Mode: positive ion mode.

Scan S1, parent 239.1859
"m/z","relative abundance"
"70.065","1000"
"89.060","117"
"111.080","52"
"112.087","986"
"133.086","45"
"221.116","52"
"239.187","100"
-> Small ions: 70.065 C4H8N+. Possible markers: 70.065 (proline immonium). Ranked ion formulas (unconfirmed): C12H23N4O+, score 0.17. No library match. tR 92 s.

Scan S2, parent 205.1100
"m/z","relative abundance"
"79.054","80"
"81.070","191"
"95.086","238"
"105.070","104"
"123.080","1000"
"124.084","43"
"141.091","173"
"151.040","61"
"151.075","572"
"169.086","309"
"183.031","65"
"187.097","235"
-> Small ions: 95.086 C7H11+, 81.070 C6H9+. No confident formula. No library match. tR 94 s.

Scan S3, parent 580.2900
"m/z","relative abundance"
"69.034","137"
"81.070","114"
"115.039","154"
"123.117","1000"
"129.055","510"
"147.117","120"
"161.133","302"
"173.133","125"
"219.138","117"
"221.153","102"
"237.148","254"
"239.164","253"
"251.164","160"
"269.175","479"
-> Small ions: 173.133 C13H17+, 161.133 C12H17+, 147.117 C11H15+, 123.117 C9H15+, 115.039 C5H7O3+, 81.070 C6H9+, 69.034 C4H5O+. Ranked ion formulas (unconfirmed): C33H42NO8+, score 0.50. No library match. tR 187 s.

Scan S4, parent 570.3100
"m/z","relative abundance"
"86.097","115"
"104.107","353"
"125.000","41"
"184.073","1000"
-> Small ions: 104.107 C5H14NO+, 86.097 C5H12N+. Possible markers: 104.107 (choline). No confident formula. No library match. tR 188 s.

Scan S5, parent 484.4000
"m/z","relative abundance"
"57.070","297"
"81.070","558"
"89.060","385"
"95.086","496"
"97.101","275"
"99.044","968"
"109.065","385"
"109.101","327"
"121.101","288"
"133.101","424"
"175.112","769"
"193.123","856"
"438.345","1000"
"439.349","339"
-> C28H54NO5+; most likely C28H50O5 as [M+NH4]+. No structure assigned. Confidence 0.92. tR 356 s.

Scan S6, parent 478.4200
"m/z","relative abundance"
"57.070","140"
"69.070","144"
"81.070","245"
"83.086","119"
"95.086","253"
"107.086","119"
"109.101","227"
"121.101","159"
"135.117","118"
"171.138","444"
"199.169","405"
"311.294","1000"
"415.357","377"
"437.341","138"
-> Small ions: 135.117 C10H15+, 109.101 C8H13+, 107.086 C8H11+, 95.086 C7H11+, 83.086 C6H11+, 81.070 C6H9+, 69.070 C5H9+, 57.070 C4H9+. No confident formula. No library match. tR 360 s.

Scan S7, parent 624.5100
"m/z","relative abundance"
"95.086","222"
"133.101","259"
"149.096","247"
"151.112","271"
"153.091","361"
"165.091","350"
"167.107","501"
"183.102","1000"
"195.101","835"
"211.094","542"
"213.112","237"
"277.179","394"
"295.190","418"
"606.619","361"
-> Small ions: 151.112 C10H15O+, 149.096 C10H13O+, 95.086 C7H11+. No confident formula. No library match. tR 415 s.

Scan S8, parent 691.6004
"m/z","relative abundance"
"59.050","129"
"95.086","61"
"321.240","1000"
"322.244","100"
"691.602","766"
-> Tentative composition C45H80NaO3+. Confidence 0.66. tR 453 s.
Ranked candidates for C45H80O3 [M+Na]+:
CCCCCCC(O)CC=CCCCCCCCC(=O)OC1CCC2(C)C(CCC3C2CCC2(C)C(C(C)CCCC(C)C)CCC32)C1 (in silico), p=0.13
not listed, p=0.87

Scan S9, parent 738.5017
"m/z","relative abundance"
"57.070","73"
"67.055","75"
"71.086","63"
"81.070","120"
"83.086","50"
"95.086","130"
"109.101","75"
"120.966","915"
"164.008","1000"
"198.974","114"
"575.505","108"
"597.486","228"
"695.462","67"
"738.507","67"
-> C39H74NNaO8P+; most likely C39H74NO8P as [M+Na]+. No structure assigned. Confidence 0.90. tR 462 s.

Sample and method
Species: Homo sapiens
MS platform: Q Exactive
Method: C18 positive ESI, Q Exactive
Material: anal region
Clinical group: healthy
Extract: ethanol-water (9:1)
Title: Amerindians UrbanizationGradient
MassIVE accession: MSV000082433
